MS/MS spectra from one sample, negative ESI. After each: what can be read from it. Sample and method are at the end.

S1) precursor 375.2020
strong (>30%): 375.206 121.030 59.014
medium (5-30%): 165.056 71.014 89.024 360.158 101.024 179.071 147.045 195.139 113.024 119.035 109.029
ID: Mass differences fit C6H12O6 to 195.139. Small ions: 119.035 C4H7O4-, 113.024 C5H5O3-, 109.029 C6H5O2-, 101.024 C4H5O3-, 89.024 C3H5O3-, 71.014 C3H3O2-, 59.014 C2H3O2-. Often a marker: 89.024 (lactate); isomers are possible. Collision energy 27.5.

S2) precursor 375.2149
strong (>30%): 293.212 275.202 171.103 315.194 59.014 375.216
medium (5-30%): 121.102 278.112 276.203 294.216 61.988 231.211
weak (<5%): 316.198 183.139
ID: Mass differences fit C2H4O2 to 315.194. Small ions: 171.103 C9H15O3-, 121.102 C9H13-, 59.014 C2H3O2-. Collision energy 27.5.

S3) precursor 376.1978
strong (>30%): 59.014 [C2H3O2-] 69.096
medium (5-30%): 69.092 61.988 80.966 372.199 83.945 226.070
ID: Ion formula probably C17H30NO8-. (p = 0.75). Collision energy 27.5.

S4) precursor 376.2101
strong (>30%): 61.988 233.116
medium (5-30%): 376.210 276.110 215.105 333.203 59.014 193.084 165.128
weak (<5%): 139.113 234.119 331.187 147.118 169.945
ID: Small ions: 165.128 C11H17O-, 59.014 C2H3O2-. Collision energy 27.5.

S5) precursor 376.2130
strong (>30%): 309.207 [C18H29O4-] 197.118 [C11H17O3-] 291.196 [C18H27O3-]
medium (5-30%): 61.988 219.100 59.014 [C2H3O2-] 111.082 [C7H11O-] 331.190 107.137 333.200 211.136 97.030 [C5H5O2-]
ID: Ion formula probably C21H30NO5-. (p = 0.86). Collision energy 27.5.

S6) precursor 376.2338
strong (>30%): 61.988
medium (5-30%): 59.014 [C2H3O2-]
weak (<5%): 233.115 95.094 219.100 75.945 365.039 369.860
ID: Ion formula probably C18H34NO7-. (p = 0.81). Collision energy 27.5.

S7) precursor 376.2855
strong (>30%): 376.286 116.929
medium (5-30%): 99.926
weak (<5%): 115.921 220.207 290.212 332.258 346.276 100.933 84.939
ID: Ion formula probably C23H38NO3-. Collision energy 27.5.

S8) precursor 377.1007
strong (>30%): 59.014 [C2H3O2-] 82.954 [ClO3-] 135.045 [C8H7O2-] 61.988 71.014 [C3H3O2-]
medium (5-30%): 89.024 [C3H5O3-] 85.029 [C4H5O2-] 96.960 101.024 [C4H5O3-] 333.135 179.034 [C9H7O4-] 134.047 215.091 161.046 [C6H9O5-]
ID: Ion formula probably C16H22ClO8-. (p = 0.61). Collision energy 27.5.

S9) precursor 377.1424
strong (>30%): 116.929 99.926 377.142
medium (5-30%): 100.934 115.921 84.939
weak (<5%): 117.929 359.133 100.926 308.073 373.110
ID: Likely iron adduct ion: FeC16H32NO3Cl-. (p = 0.59). Collision energy 27.5.

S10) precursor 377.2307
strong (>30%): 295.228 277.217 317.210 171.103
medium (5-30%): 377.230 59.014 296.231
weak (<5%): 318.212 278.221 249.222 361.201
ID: Mass differences fit C2H4O2 to 317.210. Small ions: 171.103 C9H15O3-, 59.014 C2H3O2-. Collision energy 27.5.

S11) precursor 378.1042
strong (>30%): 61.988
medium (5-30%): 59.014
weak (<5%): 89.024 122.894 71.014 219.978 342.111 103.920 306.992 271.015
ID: Ranked ion formulas (unconfirmed): C14H20NO11- (score 0.88, explains 59%). Under C14H20NO11-: peaks explained: 89.024 C3H5O3-, 59.014 C2H3O2-. Collision energy 27.5.

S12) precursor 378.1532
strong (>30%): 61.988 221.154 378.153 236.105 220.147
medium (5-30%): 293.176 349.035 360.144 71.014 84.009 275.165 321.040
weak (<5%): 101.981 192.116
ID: Small ions: 84.009 C3H2NO2-, 71.014 C3H3O2-. Collision energy 27.5.

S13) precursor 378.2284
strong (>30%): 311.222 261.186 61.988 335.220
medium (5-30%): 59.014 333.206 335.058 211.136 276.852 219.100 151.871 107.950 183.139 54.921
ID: Ion formula probably C21H32NO5-. Collision energy 27.5.

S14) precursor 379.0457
strong (>30%): 335.056 [C19H11O6-] 379.045 [precursor] 364.059
medium (5-30%): 307.061 [C18H11O5-] 306.053 [C18H10O5-•] 279.066 349.035 239.071 278.058 [C17H10O4-•] 261.055 250.063 277.050 336.061 221.061
ID: Likely formula C20H12O8 ([M-H]-, ion C20H11O8-). (p = 0.83). Collision energy 27.5.
Ranked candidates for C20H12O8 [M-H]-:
  0.20 O=C1OC(O)c2c1c(-c1ccc3c(c1)OCO3)c1c3c(ccc1c2O)OCO3
  0.10 O=C1OCc2c1c(-c1cc3c(cc1O)OCO3)c1c3c(ccc1c2O)OCO3
  0.07 Tetracenomycin D3, Cc1c(C(=O)O)c(O)cc2cc3c(c(O)c12)C(=O)c1c(O)cc(O)cc1C3=O
  0.63 something else

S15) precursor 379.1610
strong (>30%): 59.014 [C2H3O2-] 379.161 [precursor] 89.024 [C3H5O3-] 71.014 [C3H3O2-] 101.024 [C4H5O3-]
medium (5-30%): 199.098 [C10H15O4-] 113.025 [C5H5O3-] 119.035 [C4H7O4-] 155.108 [C9H15O2-] 85.029 [C4H5O2-] 247.119 [C11H19O6-] 73.029 [C3H5O2-] 149.046 [C5H9O5-] 99.009 [C4H3O3-]
ID: [M-H]- of C16H28O10; a weak lead is 3-Methyl-3-butenyl apiosyl-(1->6)-glucoside, C=C(C)CCOC1OC(COC2OCC(O)(CO)C2O)C(O)C(O)C1O or something close to it. Likely class: Fatty Acyls. (p = 0.50). Collision energy 27.5.

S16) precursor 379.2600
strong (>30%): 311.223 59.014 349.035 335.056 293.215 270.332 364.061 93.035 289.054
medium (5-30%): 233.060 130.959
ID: Ion formula probably C21H35N2O4-. Collision energy 27.5.

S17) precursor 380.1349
strong (>30%): 147.066 [C6H11O4-]
medium (5-30%): 85.030 [C4H5O2-] 103.040 [C4H7O3-] 232.061 [C12H10NO4-] 101.024 [C4H5O3-]
weak (<5%): 148.070 160.077 380.132 [precursor] 57.034 142.067 59.014
ID: [M-H]- of C18H23NO8; a weak lead is CCC(O)(C(=O)OCc1ccc(N2C(=O)CCC2(O)C(=O)O)cc1)C(C)O or something close to it. (p = 0.51). Collision energy 27.5.
Ranked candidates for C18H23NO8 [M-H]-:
  0.39 CCC(O)(C(=O)OCc1ccc(N2C(=O)CCC2(O)C(=O)O)cc1)C(C)O
  0.61 something else

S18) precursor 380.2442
strong (>30%): 96.960 59.014 [C2H3O2-] 144.030 [C5H6NO4-] 61.988 178.028 [C9H6O4-•] 343.211 134.037 [C8H6O2-•] 87.009 [C3H3O3-] 101.061 [C5H9O2-] 115.040 [C5H7O3-]
medium (5-30%): 293.102 307.190 345.228 337.204
ID: Ion formula probably C21H34NO5-. (p = 0.79). Collision energy 27.5.

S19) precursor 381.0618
strong (>30%): 68.998 [C3HO2-] 307.098 337.108 163.040 [C9H7O3-] 145.030 [C9H5O2-] 119.014 307.061 [C18H11O5-] 134.037 [C8H6O2-•] 117.035 [C8H5O-] 322.085
medium (5-30%): 121.030 [C7H5O2-] 295.061 [C17H11O5-] 149.024 [C8H5O3-] 202.027 [C11H6O4-•]
ID: Ion formula probably C20H13O8-. (p = 0.61). Collision energy 27.5.

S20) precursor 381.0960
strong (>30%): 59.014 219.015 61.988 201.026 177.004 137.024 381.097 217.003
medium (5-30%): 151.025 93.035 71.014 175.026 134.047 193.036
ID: Small ions: 93.035 C6H5O-, 71.014 C3H3O2-, 59.014 C2H3O2-. Often a marker: 93.035 (phenolate); isomers are possible. Collision energy 27.5.

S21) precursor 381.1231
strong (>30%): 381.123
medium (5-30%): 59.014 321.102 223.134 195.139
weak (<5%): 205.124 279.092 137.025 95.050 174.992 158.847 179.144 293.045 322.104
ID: Mass differences fit C2H4O2 to 321.102. Small ions: 95.050 C6H7O-, 59.014 C2H3O2-. Collision energy 27.5.

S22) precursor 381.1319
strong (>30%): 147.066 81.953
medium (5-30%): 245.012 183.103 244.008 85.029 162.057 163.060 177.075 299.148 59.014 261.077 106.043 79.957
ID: Small ions: 147.066 C6H11O4-, 85.029 C4H5O2-, 59.014 C2H3O2-. Collision energy 27.5.

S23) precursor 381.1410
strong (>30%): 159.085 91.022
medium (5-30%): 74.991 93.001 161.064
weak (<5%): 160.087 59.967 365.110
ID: Ranked ion formulas (unconfirmed): C19H26ClN2O2S- (score 0.24, explains 86%); C16H29O6S2- (score 0.11, explains 86%). Collision energy 27.5.

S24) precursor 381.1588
strong (>30%): 381.158 [precursor] 59.014 [C2H3O2-] 71.014 [C3H3O2-]
medium (5-30%): 101.024 [C4H5O3-] 96.960 [HO4S-] 85.029 [C4H5O2-] 113.024 [C5H5O3-] 89.024 [C3H5O3-] 73.029 [C3H5O2-] 90.986 [C2H3O2S-] 161.046 [C6H9O5-] 83.014 [C4H3O2-]
weak (<5%): 337.202 119.035 [C4H7O4-]
ID: Ion formula probably C16H29O8S-. (p = 0.59). Collision energy 27.5.

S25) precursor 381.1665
strong (>30%): 147.066 [C6H11O4-]
medium (5-30%): 85.030 [C4H5O2-] 103.040 [C4H7O3-] 81.953 245.012
weak (<5%): 101.025 [C4H5O3-] 244.009 163.059 162.056 59.014 148.069 57.035 299.148 106.042
ID: Ion formula probably C18H25N2O7-. (p = 0.65). Collision energy 27.5.
Ranked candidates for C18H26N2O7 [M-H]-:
  0.41 CCC(O)(C(=O)OCc1ccc(NC(=O)CCC(N)C(=O)O)cc1)C(C)O
  0.59 something else

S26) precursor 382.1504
strong (>30%): 147.066 [C6H11O4-]
medium (5-30%): 85.029 [C4H5O2-] 59.014 [C2H3O2-] 103.040 [C4H7O3-] 61.988 101.024 [C4H5O3-]
weak (<5%): 322.129 [C16H20NO6-] 89.025 [C3H5O3-] 127.040 [C6H7O3-] 57.034 155.035 71.014 148.070 199.025
ID: Ion formula probably C18H24NO8-. (p = 0.58). Collision energy 27.5.

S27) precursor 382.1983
strong (>30%): 154.062 [C6H8N3O2-]
medium (5-30%): 93.046 [C5H5N2-] 137.036 [C6H5N2O2-]
weak (<5%): 155.067 110.072 136.052 59.014
ID: Ion formula probably C18H28N3O6-. Likely class: Carboxylic acids and derivatives. (p = 0.88). Collision energy 27.5.

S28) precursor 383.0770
strong (>30%): 159.045 [C10H7O2-] 309.077 [C18H13O5-] 279.066 [C17H11O4-] 281.082 [C17H13O4-] 251.071 [C16H11O3-] 321.077 [C19H13O5-] 189.056 [C11H9O3-] 146.037 [C9H6O2-•] 131.050 [C9H7O-] 158.037 [C10H6O2-•]
medium (5-30%): 280.073 291.066 [C18H11O4-] 96.960 174.032 [C10H6O3-•]
ID: Likely formula C20H16O8 ([M-H]-, ion C20H15O8-). (p = 0.80). Collision energy 27.5.
Ranked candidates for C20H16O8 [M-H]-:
  0.21 O=C1OC(c2ccc3c(c2)OCO3)C2C(O)OC(c3ccc4c(c3)OCO4)C12
  0.07 sanguinolignan B, O=C1OCC(C(O)c2ccc3c(c2)OCO3)C1C(=O)c1ccc2c(c1)OCO2
  0.72 something else

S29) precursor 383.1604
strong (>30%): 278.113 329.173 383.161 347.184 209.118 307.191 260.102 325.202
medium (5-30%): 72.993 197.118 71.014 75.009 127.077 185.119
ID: Mass differences fit HCl to 347.184. Small ions: 127.077 C7H11O2-, 75.009 C2H3O3-, 72.993 C2HO3-, 71.014 C3H3O2-. Collision energy 27.5.

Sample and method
Study organism: Rostellularia procumbens
MS platform: Q Exactive
Dataset: Reference metabolome of Rostellularia procumbens, several tissues, redundant spectra removed
